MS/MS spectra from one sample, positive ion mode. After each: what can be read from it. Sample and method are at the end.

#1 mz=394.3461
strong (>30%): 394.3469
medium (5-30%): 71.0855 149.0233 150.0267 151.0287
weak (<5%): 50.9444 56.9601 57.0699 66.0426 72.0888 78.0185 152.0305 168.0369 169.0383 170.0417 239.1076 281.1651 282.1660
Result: No confident formula. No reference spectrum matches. The spectrum may be mixed. Elutes at 343 s. Energy setting: 21.

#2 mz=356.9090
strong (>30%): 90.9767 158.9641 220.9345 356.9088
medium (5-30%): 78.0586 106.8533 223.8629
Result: Reads as inorganic or metal-containing ion. Elutes at 344 s. Energy setting: 21.

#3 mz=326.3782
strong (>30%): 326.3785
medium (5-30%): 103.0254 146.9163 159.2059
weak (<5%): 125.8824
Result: Ion formula probably C22H48N+. Elutes at 344 s. Energy setting: 21.

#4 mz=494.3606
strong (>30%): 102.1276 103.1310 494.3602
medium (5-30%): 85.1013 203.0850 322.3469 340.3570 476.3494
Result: No confident formula. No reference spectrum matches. The spectrum may be mixed. Elutes at 349 s. Energy setting: 21.

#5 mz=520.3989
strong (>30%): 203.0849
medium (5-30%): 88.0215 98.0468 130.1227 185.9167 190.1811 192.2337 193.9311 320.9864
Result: Candidate ion formulas, none certain: C31H54NO5+, score 0.33. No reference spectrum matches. Elutes at 351 s. Energy setting: 21.

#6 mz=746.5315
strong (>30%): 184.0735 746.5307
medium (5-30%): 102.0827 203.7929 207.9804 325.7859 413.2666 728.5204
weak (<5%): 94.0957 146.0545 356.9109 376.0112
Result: Probably PC 32:2;O, C40H76NO9P, as [M+H]+. Elutes at 354 s. Energy setting: 21.
Assigned peaks: 746.5307 C40H77NO9P+ precursor; 728.5204 C40H75NO8P+; 413.2666 C19H42O7P+; 184.0735 C5H15NO4P+

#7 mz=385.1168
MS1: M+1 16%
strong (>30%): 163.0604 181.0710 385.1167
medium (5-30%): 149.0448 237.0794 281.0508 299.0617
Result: No confident formula. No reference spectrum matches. Elutes at 356 s. Energy setting: 21.

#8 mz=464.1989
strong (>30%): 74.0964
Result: Candidate ion formulas, none certain: C27H31NO4P+, score 0.20. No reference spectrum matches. The spectrum may be mixed. Elutes at 357 s. Energy setting: 21.

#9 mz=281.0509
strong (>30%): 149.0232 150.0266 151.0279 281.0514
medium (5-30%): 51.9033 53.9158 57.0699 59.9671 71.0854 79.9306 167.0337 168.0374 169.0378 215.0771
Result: No confident formula. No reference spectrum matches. Elutes at 357 s. Energy setting: 21.

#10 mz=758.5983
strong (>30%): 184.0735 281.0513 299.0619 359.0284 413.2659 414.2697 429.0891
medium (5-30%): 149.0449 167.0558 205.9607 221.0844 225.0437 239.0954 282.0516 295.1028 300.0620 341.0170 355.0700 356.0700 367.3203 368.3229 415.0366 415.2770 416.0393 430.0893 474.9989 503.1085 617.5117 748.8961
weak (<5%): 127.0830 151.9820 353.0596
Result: No confident formula. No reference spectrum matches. The spectrum may be mixed. Elutes at 358 s. Energy setting: 21.

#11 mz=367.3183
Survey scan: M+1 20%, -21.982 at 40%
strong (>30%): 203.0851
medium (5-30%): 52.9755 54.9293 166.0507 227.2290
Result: The ion is C21H44NaO3+. This ion alone may not settle the call. Much of the strong signal is not assigned to this ion. Elutes at 359 s. Energy setting: 21.

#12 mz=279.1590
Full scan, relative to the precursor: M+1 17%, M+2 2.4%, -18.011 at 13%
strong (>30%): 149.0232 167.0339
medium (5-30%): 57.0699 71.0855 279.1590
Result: Tentatively MEHP, CCCCC(CC)COC(=O)c1ccccc1C(=O)O (C16H22O4, [M+H]+). Likely class: Benzene and substituted derivatives. Elutes at 359 s. Energy setting: 21.
Assigned peaks: 279.1590 C16H23O4+ precursor; 167.0339 C8H7O4+; 149.0232 C8H5O3+; 71.0855 C5H11+; 57.0699 C4H9+
Candidates for C16H22O4 [M+H]+, with the chance of each: MEHP, CCCCC(CC)COC(=O)c1ccccc1C(=O)O, p=67%; Octyl hydrogen phthalate, CCCCCCCCOC(=O)c1ccccc1C(=O)O, p=4%; not listed, p=29%

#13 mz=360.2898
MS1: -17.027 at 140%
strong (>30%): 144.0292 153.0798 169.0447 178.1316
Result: Ion formula probably C23H38NO2+. This ion alone may not settle the call. Elutes at 361 s. Energy setting: 21.

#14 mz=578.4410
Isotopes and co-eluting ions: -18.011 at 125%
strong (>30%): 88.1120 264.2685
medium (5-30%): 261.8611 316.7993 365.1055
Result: Candidate ion formulas, none certain: C34H60NO6+, score 0.34. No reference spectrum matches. Elutes at 361 s. Energy setting: 21.

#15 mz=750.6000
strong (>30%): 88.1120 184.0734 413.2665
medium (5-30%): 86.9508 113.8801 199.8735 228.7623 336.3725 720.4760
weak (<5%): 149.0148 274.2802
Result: Candidate ion formulas, none certain: C41H85NO8P+, score 0.82. If right, neutral C41H84NO8P, [M+H]+. Assuming C41H85NO8P+: main product ions: 413.2665 C19H42O7P+, 184.0734 C5H15NO4P+, 88.1120 C5H14N+. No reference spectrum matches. Elutes at 365 s. Energy setting: 21.

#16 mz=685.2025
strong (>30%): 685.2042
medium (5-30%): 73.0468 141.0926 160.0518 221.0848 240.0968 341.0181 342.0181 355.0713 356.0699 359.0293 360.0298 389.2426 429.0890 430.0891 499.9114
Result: Reads as siloxane background ion. Elutes at 366 s. Energy setting: 21.

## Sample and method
Organism or sample type: Homo sapiens; human cytomegalovirus
Acquired on: Thermo Orbitrap Exploris 240
Sample: material: cultured primary fibroblast cells; treatment: HCMV infection with phosphonoacetic acid; dose: 100 ug/mL; method: positive mode, reversed phase C18; time: 72 hours post infection; strain: primary human foreskin fibroblasts (HFF)
Project: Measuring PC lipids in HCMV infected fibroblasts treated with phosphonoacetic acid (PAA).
